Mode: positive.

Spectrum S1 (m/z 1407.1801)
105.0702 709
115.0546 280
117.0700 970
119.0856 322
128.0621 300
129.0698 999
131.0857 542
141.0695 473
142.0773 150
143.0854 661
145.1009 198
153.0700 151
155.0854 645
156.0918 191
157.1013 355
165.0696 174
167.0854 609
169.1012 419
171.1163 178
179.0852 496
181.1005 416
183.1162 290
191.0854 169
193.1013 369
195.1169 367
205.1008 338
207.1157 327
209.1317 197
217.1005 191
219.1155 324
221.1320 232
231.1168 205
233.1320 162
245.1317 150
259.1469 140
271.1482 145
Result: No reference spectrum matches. No formula scored well. By mass alone: 171.1163 C13H15+, 169.1012 C13H13+, 157.1013 C12H13+, 155.0854 C12H11+, 145.1009 C11H13+, 143.0854 C11H11+, 141.0695 C11H9+, 131.0857 C10H11+, 129.0698 C10H9+, 119.0856 C9H11+, 117.0700 C9H9+, 115.0546 C9H7+, 105.0702 C8H9+. RT = 462 s

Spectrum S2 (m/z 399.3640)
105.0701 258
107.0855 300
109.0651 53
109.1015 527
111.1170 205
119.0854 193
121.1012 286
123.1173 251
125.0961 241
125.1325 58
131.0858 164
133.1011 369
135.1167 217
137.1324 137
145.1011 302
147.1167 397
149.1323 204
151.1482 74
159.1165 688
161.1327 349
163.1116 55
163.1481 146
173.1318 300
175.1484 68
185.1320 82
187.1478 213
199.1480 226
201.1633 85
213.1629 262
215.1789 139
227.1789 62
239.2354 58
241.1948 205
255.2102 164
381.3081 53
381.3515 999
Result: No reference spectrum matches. No formula scored well. By mass alone: 173.1318 C13H17+, 163.1481 C12H19+, 163.1116 C11H15O+, 161.1327 C12H17+, 159.1165 C12H15+, 151.1482 C11H19+, 149.1323 C11H17+, 147.1167 C11H15+, 145.1011 C11H13+, 137.1324 C10H17+, 135.1167 C10H15+, 133.1011 C10H13+, 131.0858 C10H11+, 125.1325 C9H17+, 125.0961 C8H13O+, 123.1173 C9H15+, 119.0854 C9H11+, 111.1170 C8H15+, 109.1015 C8H13+, 109.0651 C7H9O+, 107.0855 C8H11+, 105.0701 C8H9+. RT = 463 s

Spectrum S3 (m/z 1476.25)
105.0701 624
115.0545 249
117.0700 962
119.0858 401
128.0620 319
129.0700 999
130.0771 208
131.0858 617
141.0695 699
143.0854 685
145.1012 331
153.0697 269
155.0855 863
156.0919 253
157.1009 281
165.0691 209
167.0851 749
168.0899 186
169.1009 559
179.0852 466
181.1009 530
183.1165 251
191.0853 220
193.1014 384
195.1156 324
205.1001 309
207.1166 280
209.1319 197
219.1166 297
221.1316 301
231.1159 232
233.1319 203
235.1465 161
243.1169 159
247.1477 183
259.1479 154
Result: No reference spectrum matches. No formula scored well. By mass alone: 169.1009 C13H13+, 157.1009 C12H13+, 155.0855 C12H11+, 145.1012 C11H13+, 143.0854 C11H11+, 141.0695 C11H9+, 131.0858 C10H11+, 129.0700 C10H9+, 119.0858 C9H11+, 117.0700 C9H9+, 115.0545 C9H7+, 105.0701 C8H9+. RT = 464 s

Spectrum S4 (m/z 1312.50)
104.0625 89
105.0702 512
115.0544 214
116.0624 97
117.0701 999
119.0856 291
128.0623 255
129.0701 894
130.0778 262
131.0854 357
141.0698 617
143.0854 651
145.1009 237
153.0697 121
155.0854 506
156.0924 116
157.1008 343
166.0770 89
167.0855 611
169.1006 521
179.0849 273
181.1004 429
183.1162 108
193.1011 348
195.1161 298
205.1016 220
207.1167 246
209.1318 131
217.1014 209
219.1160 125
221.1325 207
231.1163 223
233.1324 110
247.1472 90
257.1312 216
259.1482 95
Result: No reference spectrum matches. No formula scored well. By mass alone: 169.1006 C13H13+, 157.1008 C12H13+, 155.0854 C12H11+, 145.1009 C11H13+, 143.0854 C11H11+, 141.0698 C11H9+, 131.0854 C10H11+, 129.0701 C10H9+, 119.0856 C9H11+, 117.0701 C9H9+, 115.0544 C9H7+, 105.0702 C8H9+. RT = 464 s

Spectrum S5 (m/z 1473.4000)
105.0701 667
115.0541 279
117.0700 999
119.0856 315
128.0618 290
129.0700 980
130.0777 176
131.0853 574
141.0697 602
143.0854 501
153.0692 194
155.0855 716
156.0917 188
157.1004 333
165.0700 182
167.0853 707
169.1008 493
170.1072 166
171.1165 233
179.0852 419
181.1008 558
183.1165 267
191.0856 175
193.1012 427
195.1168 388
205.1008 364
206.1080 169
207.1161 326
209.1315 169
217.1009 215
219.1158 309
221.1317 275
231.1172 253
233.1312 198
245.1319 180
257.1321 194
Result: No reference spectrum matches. No formula scored well. By mass alone: 171.1165 C13H15+, 169.1008 C13H13+, 157.1004 C12H13+, 155.0855 C12H11+, 143.0854 C11H11+, 141.0697 C11H9+, 131.0853 C10H11+, 129.0700 C10H9+, 119.0856 C9H11+, 117.0700 C9H9+, 115.0541 C9H7+, 105.0701 C8H9+. RT = 465 s

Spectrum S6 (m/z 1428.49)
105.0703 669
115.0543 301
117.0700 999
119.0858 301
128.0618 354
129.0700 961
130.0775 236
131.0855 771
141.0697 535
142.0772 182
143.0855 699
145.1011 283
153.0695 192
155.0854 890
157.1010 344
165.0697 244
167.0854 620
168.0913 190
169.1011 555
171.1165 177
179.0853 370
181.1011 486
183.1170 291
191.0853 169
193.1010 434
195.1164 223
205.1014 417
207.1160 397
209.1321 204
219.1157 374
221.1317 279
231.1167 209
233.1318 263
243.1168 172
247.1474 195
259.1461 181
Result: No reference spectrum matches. No formula scored well. By mass alone: 171.1165 C13H15+, 169.1011 C13H13+, 157.1010 C12H13+, 155.0854 C12H11+, 145.1011 C11H13+, 143.0855 C11H11+, 141.0697 C11H9+, 131.0855 C10H11+, 129.0700 C10H9+, 119.0858 C9H11+, 117.0700 C9H9+, 115.0543 C9H7+, 105.0703 C8H9+. RT = 465 s

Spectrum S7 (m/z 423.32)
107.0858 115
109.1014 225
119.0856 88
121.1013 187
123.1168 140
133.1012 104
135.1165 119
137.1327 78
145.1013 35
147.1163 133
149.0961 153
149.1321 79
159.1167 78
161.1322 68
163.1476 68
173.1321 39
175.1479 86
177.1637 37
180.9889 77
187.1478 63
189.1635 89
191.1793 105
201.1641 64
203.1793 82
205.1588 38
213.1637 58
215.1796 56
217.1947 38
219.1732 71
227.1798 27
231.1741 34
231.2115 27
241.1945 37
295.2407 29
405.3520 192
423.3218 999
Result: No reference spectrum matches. No formula scored well. By mass alone: 173.1321 C13H17+, 163.1476 C12H19+, 161.1322 C12H17+, 159.1167 C12H15+, 149.1321 C11H17+, 149.0961 C10H13O+, 147.1163 C11H15+, 145.1013 C11H13+, 137.1327 C10H17+, 135.1165 C10H15+, 133.1012 C10H13+, 123.1168 C9H15+, 119.0856 C9H11+, 109.1014 C8H13+, 107.0858 C8H11+. RT = 466 s

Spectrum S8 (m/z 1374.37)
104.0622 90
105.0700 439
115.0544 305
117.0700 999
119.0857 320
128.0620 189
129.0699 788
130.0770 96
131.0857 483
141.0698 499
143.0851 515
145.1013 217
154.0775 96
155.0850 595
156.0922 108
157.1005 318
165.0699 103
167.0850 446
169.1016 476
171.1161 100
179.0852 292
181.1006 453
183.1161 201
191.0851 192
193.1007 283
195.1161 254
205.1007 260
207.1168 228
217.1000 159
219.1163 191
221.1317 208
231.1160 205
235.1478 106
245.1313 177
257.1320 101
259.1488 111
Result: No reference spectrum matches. No formula scored well. By mass alone: 171.1161 C13H15+, 169.1016 C13H13+, 157.1005 C12H13+, 155.0850 C12H11+, 145.1013 C11H13+, 143.0851 C11H11+, 141.0698 C11H9+, 131.0857 C10H11+, 129.0699 C10H9+, 119.0857 C9H11+, 117.0700 C9H9+, 115.0544 C9H7+, 105.0700 C8H9+. RT = 467 s

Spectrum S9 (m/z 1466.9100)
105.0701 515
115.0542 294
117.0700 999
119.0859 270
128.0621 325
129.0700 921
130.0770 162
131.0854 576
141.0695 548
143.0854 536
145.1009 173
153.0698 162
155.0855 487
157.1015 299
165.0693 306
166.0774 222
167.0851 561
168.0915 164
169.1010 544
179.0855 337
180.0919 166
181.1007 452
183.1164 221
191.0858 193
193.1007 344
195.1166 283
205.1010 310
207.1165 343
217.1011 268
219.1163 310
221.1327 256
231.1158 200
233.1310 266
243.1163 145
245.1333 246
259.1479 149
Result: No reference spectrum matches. No formula scored well. By mass alone: 169.1010 C13H13+, 157.1015 C12H13+, 155.0855 C12H11+, 145.1009 C11H13+, 143.0854 C11H11+, 141.0695 C11H9+, 131.0854 C10H11+, 129.0700 C10H9+, 119.0859 C9H11+, 117.0700 C9H9+, 115.0542 C9H7+, 105.0701 C8H9+. RT = 467 s

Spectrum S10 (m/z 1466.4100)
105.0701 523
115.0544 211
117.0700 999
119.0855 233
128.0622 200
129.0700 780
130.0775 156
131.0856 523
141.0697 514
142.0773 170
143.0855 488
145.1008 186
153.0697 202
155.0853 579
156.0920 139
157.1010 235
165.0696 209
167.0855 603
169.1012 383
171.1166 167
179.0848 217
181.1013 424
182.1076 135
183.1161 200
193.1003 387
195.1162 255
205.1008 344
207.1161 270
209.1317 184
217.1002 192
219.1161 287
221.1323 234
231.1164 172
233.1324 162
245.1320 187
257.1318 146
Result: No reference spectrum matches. No formula scored well. By mass alone: 171.1166 C13H15+, 169.1012 C13H13+, 157.1010 C12H13+, 155.0853 C12H11+, 145.1008 C11H13+, 143.0855 C11H11+, 141.0697 C11H9+, 131.0856 C10H11+, 129.0700 C10H9+, 119.0855 C9H11+, 117.0700 C9H9+, 115.0544 C9H7+, 105.0701 C8H9+. RT = 467 s

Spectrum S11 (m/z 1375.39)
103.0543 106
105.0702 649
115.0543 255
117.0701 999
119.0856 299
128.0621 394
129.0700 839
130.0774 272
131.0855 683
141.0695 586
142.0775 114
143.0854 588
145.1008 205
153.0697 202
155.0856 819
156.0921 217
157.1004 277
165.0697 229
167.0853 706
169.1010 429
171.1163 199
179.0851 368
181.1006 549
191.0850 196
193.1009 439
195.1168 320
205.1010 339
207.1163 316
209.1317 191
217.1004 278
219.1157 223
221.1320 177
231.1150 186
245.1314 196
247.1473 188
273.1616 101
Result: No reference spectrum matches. No formula scored well. By mass alone: 171.1163 C13H15+, 169.1010 C13H13+, 157.1004 C12H13+, 155.0856 C12H11+, 145.1008 C11H13+, 143.0854 C11H11+, 141.0695 C11H9+, 131.0855 C10H11+, 129.0700 C10H9+, 119.0856 C9H11+, 117.0701 C9H9+, 115.0543 C9H7+, 105.0702 C8H9+, 103.0543 C8H7+. RT = 467 s

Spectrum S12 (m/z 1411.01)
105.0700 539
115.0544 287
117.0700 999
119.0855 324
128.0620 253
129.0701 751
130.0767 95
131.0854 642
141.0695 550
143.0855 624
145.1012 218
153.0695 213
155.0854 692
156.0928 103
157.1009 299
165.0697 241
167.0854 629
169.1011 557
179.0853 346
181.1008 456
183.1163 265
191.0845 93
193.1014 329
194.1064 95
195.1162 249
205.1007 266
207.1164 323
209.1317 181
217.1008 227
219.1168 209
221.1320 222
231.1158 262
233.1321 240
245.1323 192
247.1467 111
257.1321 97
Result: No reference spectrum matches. No formula scored well. By mass alone: 169.1011 C13H13+, 157.1009 C12H13+, 155.0854 C12H11+, 145.1012 C11H13+, 143.0855 C11H11+, 141.0695 C11H9+, 131.0854 C10H11+, 129.0701 C10H9+, 119.0855 C9H11+, 117.0700 C9H9+, 115.0544 C9H7+, 105.0700 C8H9+. RT = 468 s

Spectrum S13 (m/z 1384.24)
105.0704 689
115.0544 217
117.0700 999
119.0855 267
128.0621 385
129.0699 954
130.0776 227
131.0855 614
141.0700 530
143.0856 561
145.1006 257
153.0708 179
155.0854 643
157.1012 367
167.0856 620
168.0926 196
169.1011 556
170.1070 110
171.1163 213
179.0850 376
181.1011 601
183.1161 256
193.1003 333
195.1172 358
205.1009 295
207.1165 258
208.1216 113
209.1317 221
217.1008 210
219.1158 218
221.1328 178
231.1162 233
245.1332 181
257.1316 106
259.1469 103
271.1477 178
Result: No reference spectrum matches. No formula scored well. By mass alone: 171.1163 C13H15+, 169.1011 C13H13+, 157.1012 C12H13+, 155.0854 C12H11+, 145.1006 C11H13+, 143.0856 C11H11+, 141.0700 C11H9+, 131.0855 C10H11+, 129.0699 C10H9+, 119.0855 C9H11+, 117.0700 C9H9+, 115.0544 C9H7+, 105.0704 C8H9+. RT = 468 s

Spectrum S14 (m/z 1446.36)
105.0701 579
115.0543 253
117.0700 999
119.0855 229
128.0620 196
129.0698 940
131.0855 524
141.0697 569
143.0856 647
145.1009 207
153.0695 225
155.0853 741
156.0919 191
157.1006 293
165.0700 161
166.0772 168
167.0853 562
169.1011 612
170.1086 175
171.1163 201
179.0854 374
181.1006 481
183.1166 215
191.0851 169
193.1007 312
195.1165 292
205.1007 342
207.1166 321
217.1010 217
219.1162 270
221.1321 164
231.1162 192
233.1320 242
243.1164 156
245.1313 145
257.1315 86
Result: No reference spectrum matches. No formula scored well. By mass alone: 171.1163 C13H15+, 169.1011 C13H13+, 157.1006 C12H13+, 155.0853 C12H11+, 145.1009 C11H13+, 143.0856 C11H11+, 141.0697 C11H9+, 131.0855 C10H11+, 129.0698 C10H9+, 119.0855 C9H11+, 117.0700 C9H9+, 115.0543 C9H7+, 105.0701 C8H9+. RT = 468 s

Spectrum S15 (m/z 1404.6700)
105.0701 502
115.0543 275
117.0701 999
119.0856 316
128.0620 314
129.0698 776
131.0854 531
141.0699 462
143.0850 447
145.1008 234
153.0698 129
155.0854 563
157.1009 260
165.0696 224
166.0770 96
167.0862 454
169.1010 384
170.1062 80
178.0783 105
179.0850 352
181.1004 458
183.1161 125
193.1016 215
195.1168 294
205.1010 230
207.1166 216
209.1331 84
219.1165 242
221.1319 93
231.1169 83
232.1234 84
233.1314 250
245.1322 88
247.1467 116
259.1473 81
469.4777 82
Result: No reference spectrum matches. No formula scored well. By mass alone: 169.1010 C13H13+, 167.0862 C13H11+, 157.1009 C12H13+, 155.0854 C12H11+, 145.1008 C11H13+, 143.0850 C11H11+, 141.0699 C11H9+, 131.0854 C10H11+, 129.0698 C10H9+, 119.0856 C9H11+, 117.0701 C9H9+, 115.0543 C9H7+, 105.0701 C8H9+. RT = 472 s

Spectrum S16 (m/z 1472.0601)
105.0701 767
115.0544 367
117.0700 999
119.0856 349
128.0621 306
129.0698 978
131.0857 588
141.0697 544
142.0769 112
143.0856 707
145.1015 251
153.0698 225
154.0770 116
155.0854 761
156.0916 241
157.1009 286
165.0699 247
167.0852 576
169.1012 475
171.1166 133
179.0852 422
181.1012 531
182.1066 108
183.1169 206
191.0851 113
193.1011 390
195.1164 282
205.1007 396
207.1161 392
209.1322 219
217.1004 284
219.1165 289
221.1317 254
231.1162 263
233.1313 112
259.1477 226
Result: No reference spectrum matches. No formula scored well. By mass alone: 171.1166 C13H15+, 169.1012 C13H13+, 157.1009 C12H13+, 155.0854 C12H11+, 145.1015 C11H13+, 143.0856 C11H11+, 141.0697 C11H9+, 131.0857 C10H11+, 129.0698 C10H9+, 119.0856 C9H11+, 117.0700 C9H9+, 115.0544 C9H7+, 105.0701 C8H9+. RT = 475 s

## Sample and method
The study covers: Homo sapiens, Felis catus
Mass spectrometer: qExactive
Method: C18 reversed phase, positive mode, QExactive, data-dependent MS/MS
Extract: 70% methanol swab extract
Project: Fermentation Festival Samples GNPS
Tags: Fermentation
